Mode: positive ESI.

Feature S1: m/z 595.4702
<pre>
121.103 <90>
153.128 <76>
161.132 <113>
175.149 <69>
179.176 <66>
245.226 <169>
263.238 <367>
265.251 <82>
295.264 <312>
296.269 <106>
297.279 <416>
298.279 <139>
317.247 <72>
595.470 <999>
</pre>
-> Fragments with one fitting formula: 161.132 C12H17+, 153.128 C10H17O+. Retention 12.5 min.

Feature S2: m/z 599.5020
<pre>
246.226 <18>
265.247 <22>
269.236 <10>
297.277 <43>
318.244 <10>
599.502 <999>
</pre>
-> Best ion formula, uncertain: C39H67O4+. Retention 12.9 min.

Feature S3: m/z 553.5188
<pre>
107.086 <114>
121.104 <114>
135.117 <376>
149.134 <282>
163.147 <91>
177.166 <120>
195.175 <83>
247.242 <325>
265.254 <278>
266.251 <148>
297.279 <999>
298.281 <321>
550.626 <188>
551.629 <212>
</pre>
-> Best ion formula, uncertain: C35H69O4+. Another ion of the same compound would help confirm this. Estimated probability 0.67. Retention 13.5 min.
Peak assignments: 297.279 = C19H37O2+; 265.254 = C18H33O+; 247.242 = C18H31+; 195.175 = C13H23O+; 135.117 = C10H15+; 107.086 = C8H11+

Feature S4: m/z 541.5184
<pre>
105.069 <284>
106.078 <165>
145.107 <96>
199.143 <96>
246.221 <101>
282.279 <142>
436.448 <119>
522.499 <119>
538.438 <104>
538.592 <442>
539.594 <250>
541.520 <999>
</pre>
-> Fragments with one fitting formula: 145.107 C5H13N4O+, 105.069 C8H9+. Retention 12.9 min.

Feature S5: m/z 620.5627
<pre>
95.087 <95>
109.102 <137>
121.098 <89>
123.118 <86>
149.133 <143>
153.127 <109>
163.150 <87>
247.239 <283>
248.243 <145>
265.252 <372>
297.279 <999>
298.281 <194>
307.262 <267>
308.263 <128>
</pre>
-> Best ion formula, uncertain: C39H74NO4+. Estimated probability 0.76. Retention 12.5 min.
Peak assignments: 307.262 = C20H35O2+; 297.279 = C19H37O2+; 265.252 = C18H33O+; 153.127 = C10H17O+; 149.133 = C11H17+; 109.102 = C8H13+

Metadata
Organism or sample type: Homo sapiens
Instrument: maXis
Study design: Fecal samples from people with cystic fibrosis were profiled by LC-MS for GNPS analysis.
Clinical group: cystic fibrosis
Material: feces
Study: CF Fecal study
Keywords: cystic fibrosis, fecal
